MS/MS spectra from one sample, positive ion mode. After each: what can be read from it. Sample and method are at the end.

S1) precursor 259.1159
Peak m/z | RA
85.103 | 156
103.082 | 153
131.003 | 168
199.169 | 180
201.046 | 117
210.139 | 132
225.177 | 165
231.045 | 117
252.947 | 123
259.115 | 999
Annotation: No confident formula. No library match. tR 104 s.

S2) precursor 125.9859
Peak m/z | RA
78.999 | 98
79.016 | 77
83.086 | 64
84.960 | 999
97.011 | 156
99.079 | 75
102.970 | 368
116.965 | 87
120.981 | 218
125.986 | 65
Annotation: Likely calcium adduct ion: CaC3H4NO2+. tR 119 s.

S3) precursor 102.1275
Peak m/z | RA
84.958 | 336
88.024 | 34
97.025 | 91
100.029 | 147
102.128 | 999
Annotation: Ion formula probably C6H16N+. tR 119 s.

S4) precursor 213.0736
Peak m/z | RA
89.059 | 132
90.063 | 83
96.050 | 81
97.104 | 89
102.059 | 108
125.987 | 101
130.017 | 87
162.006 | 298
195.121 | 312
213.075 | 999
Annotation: Low-mass fragments fit 89.059 C4H9O2+. Commonly read as 89.059 (polyethylene glycol unit), though other structures fit. No confident formula. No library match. tR 107 s.

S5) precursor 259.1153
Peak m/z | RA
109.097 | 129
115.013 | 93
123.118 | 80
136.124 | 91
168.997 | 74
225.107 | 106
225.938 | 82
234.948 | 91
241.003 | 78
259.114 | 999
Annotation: No confident formula. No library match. tR 106 s.

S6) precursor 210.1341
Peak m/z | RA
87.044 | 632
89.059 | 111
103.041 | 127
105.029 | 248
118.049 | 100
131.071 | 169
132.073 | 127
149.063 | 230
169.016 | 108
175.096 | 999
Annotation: Ion formula probably C8H20NO5+. tR 104 s.
Peak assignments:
  m/z 87.044 C4H7O2+
  m/z 89.059 C4H9O2+
  m/z 131.071 C6H11O3+
  m/z 175.096 C8H15O4+

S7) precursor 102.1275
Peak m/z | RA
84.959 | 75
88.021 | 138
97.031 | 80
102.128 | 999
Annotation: Ion formula probably C6H16N+. This scan alone may not settle the call. tR 120 s.

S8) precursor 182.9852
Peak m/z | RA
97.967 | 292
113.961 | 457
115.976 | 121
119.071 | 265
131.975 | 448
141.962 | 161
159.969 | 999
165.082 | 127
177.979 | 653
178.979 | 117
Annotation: Likely inorganic or metal-containing ion. tR 106 s.

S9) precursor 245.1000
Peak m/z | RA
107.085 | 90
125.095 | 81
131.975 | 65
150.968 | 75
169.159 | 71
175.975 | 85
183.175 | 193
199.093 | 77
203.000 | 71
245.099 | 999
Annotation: Low-mass fragments fit 107.085 C8H11+. No confident formula. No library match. tR 114 s.

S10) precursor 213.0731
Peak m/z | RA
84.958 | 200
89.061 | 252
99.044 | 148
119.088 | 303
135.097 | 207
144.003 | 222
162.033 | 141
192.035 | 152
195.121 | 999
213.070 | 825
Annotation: Low-mass fragments fit 99.044 C5H7O2+. No confident formula. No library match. tR 122 s.

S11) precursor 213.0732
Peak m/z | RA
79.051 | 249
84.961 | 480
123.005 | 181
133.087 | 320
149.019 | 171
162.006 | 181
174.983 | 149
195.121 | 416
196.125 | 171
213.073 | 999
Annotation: Low-mass fragments fit 133.087 C6H13O3+. Commonly read as 133.087 (polyethylene glycol unit), though other structures fit. No confident formula. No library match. tR 106 s.

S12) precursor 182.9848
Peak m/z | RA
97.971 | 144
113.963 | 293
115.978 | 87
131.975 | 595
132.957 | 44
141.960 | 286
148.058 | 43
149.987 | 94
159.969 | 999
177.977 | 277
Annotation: Likely inorganic or metal-containing ion. tR 107 s.

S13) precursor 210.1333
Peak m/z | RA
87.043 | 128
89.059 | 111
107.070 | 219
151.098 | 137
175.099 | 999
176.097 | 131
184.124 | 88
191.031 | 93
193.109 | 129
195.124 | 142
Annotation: Composition C8H20NO5+; not identified further. This scan alone may not settle the call. tR 110 s.

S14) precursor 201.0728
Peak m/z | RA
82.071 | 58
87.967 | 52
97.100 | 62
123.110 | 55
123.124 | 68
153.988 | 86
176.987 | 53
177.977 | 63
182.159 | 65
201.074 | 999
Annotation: Likely inorganic or metal-containing ion. This scan alone may not settle the call. tR 102 s.

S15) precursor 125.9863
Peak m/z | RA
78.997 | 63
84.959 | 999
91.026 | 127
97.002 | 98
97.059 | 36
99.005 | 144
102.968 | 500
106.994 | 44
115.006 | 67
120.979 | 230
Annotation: Likely calcium adduct ion: CaC3H4NO2+. tR 117 s.

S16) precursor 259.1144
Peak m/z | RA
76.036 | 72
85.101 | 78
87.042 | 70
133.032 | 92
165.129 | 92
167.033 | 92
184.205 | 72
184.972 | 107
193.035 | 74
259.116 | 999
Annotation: Low-mass fragments fit 85.101 C6H13+. No confident formula. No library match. tR 107 s.

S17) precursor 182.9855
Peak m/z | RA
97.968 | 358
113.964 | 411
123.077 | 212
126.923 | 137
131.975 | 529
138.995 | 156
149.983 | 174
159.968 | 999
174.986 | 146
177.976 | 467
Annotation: Likely inorganic or metal-containing ion. This scan alone may not settle the call. tR 115 s.

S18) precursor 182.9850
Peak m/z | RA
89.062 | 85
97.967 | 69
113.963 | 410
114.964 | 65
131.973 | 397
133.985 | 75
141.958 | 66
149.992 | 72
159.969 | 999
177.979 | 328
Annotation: Likely inorganic or metal-containing ion. tR 118 s.

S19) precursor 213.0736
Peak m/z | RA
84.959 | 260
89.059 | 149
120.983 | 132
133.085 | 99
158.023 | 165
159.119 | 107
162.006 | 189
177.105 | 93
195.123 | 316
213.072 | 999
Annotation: Low-mass fragments fit 89.059 C4H9O2+. Commonly read as 89.059 (polyethylene glycol unit), though other structures fit. No confident formula. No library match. tR 111 s.

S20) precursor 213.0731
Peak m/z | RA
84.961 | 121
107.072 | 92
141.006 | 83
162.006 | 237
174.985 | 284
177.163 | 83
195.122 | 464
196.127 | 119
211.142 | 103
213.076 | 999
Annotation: No confident formula. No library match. tR 116 s.

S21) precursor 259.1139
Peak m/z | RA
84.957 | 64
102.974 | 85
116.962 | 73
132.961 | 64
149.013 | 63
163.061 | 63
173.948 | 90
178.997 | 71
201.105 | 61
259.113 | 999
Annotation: No confident formula. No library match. tR 105 s.

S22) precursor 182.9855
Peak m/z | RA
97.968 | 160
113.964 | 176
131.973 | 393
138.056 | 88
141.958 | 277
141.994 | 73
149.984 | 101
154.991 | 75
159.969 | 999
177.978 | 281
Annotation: Likely inorganic or metal-containing ion. tR 122 s.

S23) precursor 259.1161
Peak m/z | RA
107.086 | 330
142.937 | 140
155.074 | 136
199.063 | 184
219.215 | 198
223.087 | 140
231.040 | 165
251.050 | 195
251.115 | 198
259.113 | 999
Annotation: Low-mass fragments fit 107.086 C8H11+. No confident formula. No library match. tR 102 s.

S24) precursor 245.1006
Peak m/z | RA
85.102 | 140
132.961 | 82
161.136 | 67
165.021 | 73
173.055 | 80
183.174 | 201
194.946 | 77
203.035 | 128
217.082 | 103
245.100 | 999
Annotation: Low-mass fragments fit 173.055 C6H9N2O4+, 85.102 C6H13+. No confident formula. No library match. tR 105 s.

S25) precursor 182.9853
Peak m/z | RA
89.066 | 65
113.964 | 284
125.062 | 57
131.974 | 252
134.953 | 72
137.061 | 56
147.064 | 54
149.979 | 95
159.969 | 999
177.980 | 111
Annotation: Likely inorganic or metal-containing ion. tR 123 s.

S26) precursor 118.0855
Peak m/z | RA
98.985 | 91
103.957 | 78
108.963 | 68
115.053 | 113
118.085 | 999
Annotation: Ion formula probably C5H12NO2+. This scan alone may not settle the call. tR 113 s.

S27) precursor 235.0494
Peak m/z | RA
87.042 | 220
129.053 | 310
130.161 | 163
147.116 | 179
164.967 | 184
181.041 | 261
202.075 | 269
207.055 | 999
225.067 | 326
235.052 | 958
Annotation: Precursor loses CO to 207.055. No confident formula. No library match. tR 102 s.

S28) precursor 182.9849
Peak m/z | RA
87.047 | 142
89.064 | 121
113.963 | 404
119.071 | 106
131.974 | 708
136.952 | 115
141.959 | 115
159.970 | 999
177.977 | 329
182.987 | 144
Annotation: Likely inorganic or metal-containing ion. This scan alone may not settle the call. tR 113 s.

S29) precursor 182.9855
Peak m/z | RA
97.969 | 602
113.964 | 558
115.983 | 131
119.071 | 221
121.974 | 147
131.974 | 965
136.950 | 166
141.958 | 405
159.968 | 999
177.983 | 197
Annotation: Likely inorganic or metal-containing ion. tR 121 s.

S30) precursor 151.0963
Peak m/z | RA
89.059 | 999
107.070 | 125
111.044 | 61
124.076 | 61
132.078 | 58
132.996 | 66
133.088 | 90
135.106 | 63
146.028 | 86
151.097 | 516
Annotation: Ion formula probably C6H15O4+. May be an in-source fragment. tR 124 s.
Peak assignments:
  m/z 89.059 C4H9O2+
  m/z 107.070 C4H11O3+
  m/z 151.097 C6H15O4+ precursor

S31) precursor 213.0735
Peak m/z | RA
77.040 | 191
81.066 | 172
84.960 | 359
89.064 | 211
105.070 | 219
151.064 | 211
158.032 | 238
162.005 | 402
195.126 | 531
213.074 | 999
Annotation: No confident formula. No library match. tR 122 s.

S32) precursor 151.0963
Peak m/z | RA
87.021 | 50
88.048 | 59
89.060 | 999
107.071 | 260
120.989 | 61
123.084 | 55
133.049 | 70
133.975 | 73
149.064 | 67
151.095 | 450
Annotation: Ion formula probably C6H15O4+. May be an in-source fragment. tR 123 s.
Peak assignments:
  m/z 89.060 C4H9O2+
  m/z 151.095 C6H15O4+ precursor

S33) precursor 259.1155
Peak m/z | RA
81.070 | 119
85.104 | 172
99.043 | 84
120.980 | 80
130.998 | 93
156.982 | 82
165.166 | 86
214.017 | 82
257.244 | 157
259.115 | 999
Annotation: Low-mass fragments fit 81.070 C6H9+. No confident formula. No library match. tR 109 s.

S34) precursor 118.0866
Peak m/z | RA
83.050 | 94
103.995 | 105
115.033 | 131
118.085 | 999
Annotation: Ion formula probably C5H12NO2+. tR 115 s.

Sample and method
Mass spectrometer: maXis
Study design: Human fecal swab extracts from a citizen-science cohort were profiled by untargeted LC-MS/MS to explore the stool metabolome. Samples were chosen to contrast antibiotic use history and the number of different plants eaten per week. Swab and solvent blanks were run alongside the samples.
This injection: run type: blank
Study: AMG 500 09202016
